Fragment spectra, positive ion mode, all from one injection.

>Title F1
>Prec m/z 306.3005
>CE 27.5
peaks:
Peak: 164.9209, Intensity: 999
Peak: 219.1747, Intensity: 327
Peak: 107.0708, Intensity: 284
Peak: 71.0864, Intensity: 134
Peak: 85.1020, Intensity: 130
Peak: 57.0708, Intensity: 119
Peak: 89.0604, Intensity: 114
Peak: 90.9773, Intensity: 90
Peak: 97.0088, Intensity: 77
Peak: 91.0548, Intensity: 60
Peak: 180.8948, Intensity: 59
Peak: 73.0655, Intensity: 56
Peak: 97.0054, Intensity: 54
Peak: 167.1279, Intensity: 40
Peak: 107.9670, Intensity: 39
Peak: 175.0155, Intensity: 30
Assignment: Ion C17H40NO3+, likely [M+NH4]+ of C17H36O3; structure open. Much of the strong signal is not assigned to this ion. Observed at 4.4 min.

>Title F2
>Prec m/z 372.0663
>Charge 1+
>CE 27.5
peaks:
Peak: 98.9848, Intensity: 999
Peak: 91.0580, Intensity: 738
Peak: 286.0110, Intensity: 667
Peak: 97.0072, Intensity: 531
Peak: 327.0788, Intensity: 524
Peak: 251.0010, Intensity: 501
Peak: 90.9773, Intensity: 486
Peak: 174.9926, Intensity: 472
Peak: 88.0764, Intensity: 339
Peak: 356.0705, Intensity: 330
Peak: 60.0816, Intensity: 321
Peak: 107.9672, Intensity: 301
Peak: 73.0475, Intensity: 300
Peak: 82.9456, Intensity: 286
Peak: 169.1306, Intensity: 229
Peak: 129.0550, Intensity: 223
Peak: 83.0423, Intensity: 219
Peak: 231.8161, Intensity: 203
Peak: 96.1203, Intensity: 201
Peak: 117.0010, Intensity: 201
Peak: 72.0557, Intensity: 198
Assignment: Small ions: 129.0550 C6H9O3+, 88.0764 C4H10NO+, 72.0557 C2H6N3+. No formula scored well. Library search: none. The spectrum may be mixed. Observed at 4.4 min.

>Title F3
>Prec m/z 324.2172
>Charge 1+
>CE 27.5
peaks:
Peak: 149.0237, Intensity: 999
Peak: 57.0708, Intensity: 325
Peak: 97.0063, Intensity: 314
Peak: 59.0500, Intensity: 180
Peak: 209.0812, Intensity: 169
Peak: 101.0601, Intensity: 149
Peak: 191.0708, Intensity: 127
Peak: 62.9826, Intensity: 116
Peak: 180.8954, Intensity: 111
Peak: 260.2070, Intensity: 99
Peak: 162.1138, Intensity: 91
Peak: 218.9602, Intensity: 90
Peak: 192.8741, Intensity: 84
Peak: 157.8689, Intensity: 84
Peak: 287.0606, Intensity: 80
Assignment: Ion C18H30NO4+, likely [M+NH4]+ of C18H26O4; structure open. Likely class: Benzene and substituted derivatives. This scan alone may not settle the call. Observed at 4.4 min.
Peak assignments: 209.0812: C11H13O4+ (loss of C7H17N); 162.1138: C7H16NO3+ (loss of C11H14O); 149.0237: C8H5O3+ (loss of C10H25NO); 101.0601: C5H9O2+; 59.0500: C3H7O+; 57.0708: C4H9+

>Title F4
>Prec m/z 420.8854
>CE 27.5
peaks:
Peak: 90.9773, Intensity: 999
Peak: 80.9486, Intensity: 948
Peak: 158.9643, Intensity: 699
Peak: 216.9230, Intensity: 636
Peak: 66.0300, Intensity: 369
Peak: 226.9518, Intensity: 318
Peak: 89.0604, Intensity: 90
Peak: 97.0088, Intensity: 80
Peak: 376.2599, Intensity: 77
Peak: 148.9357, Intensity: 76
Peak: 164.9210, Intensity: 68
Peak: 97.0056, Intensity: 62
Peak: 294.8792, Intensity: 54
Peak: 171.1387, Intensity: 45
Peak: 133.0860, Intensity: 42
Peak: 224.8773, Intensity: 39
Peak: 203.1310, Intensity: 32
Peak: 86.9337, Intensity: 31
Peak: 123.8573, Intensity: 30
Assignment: Likely inorganic or metal-containing ion. Observed at 4.4 min.

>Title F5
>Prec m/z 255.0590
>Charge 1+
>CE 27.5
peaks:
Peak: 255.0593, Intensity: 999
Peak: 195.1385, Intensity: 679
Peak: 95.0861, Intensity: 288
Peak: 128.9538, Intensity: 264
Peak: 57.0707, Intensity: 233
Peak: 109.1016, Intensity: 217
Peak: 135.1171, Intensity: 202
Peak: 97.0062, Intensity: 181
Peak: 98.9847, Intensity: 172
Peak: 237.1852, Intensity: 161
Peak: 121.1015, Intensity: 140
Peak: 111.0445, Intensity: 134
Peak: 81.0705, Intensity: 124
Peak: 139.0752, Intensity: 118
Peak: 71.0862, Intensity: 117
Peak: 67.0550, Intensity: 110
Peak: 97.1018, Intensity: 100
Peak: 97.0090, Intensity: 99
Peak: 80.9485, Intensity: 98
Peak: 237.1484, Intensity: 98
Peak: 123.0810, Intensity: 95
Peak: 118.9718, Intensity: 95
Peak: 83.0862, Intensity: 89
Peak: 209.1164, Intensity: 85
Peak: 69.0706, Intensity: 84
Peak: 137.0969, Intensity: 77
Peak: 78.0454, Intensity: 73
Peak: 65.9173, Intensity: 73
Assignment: No formula scored well. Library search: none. The spectrum may be mixed. Observed at 4.4 min.

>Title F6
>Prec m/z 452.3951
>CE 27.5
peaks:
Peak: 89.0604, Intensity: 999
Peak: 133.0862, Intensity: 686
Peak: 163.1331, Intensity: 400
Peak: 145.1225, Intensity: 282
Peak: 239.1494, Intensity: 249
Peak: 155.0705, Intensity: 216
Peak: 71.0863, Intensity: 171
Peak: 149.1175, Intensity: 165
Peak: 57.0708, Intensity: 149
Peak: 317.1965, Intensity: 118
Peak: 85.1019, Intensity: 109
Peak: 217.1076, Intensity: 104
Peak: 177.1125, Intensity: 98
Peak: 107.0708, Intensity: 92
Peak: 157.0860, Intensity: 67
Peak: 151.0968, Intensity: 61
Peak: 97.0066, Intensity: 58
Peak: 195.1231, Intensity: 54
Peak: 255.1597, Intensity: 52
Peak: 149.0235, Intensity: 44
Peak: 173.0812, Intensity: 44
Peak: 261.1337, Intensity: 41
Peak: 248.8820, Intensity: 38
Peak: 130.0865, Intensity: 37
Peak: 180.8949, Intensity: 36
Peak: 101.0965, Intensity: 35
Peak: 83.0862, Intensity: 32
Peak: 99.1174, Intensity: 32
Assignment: Ion C24H54NO6+, likely [M+NH4]+ of C24H50O6; structure open. Observed at 4.4 min.
Peak assignments: 239.1494: C10H23O6+; 195.1231: C8H19O5+; 173.0812: C8H13O4+; 163.1331: C8H19O3+; 157.0860: C8H13O3+; 155.0705: C8H11O3+; 151.0968: C6H15O4+; 149.1175: C7H17O3+; 145.1225: C8H17O2+; 107.0708: C4H11O3+; 85.1019: C6H13+; 71.0863: C5H11+; 57.0708: C4H9+
Ranked candidates for C24H50O6 [M+NH4]+: CCCCCCCCCCCCCCOCCOCCOCCOCCOCCO: 20%; CCCCCCCCCCOCCOCCOCCOCCOCCOCCCC: 9%; other: 71%

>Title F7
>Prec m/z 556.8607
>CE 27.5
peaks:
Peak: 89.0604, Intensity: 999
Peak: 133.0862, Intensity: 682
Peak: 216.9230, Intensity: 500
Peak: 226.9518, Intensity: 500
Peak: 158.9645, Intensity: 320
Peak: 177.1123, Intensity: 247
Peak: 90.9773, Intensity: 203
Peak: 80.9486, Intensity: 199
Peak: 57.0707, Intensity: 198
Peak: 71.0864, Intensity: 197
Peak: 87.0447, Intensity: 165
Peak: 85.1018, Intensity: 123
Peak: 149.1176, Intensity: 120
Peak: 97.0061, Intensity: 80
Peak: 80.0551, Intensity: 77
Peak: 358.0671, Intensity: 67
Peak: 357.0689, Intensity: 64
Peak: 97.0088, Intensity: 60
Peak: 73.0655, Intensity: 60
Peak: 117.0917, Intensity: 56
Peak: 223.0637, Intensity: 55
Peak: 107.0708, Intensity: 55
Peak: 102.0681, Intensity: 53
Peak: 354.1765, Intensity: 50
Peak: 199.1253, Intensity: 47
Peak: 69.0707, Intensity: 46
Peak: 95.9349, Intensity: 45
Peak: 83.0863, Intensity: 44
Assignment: Likely inorganic or metal-containing ion. The spectrum may be mixed. Observed at 4.4 min.

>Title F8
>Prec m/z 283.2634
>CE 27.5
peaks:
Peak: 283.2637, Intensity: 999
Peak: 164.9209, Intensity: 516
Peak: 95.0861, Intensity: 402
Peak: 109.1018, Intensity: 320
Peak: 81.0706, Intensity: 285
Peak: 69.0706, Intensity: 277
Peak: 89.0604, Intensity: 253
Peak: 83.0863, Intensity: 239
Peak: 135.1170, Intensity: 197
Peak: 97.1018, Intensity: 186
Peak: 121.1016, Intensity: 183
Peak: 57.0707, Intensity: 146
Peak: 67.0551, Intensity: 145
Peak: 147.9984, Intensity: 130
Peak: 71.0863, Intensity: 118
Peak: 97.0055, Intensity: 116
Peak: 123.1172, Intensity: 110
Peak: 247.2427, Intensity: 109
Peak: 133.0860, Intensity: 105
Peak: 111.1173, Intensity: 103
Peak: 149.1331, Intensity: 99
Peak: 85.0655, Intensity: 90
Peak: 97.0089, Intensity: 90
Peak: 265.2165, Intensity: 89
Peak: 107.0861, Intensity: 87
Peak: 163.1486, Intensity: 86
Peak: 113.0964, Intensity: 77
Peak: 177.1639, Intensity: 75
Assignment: Ion C18H35O2+, likely [M+H]+ of C18H34O2; structure open. Observed at 4.4 min.
Peak assignments: 283.2637: precursor; 247.2427: C18H31+ (loss of 2 H2O); 149.1331: C11H17+ (loss of C7H18O2); 135.1170: C10H15+ (loss of C8H20O2); 123.1172: C9H15+ (loss of C9H20O2); 121.1016: C9H13+ (loss of C9H22O2); 113.0964: C7H13O+ (loss of C11H22O); 111.1173: C8H15+ (loss of C10H20O2); 109.1018: C8H13+ (loss of C10H22O2); 107.0861: C8H11+ (loss of C10H24O2); 97.1018: C7H13+ (loss of C11H22O2); 95.0861: C7H11+ (loss of C11H24O2); 85.0655: C5H9O+ (loss of C13H26O); 83.0863: C6H11+; 81.0706: C6H9+; 71.0863: C5H11+; 69.0706: C5H9+; 67.0551: C5H7+; 57.0707: C4H9+

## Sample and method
Organism: Homo sapiens
Mass spectrometer: Thermo Q Exactive Orbitrap
Time: day 0
Extract: ACN phase
Material: Adipocyte spheroids
Strain: TERT-hWA
Treatment: adipogenic differentiation cocktail
Method: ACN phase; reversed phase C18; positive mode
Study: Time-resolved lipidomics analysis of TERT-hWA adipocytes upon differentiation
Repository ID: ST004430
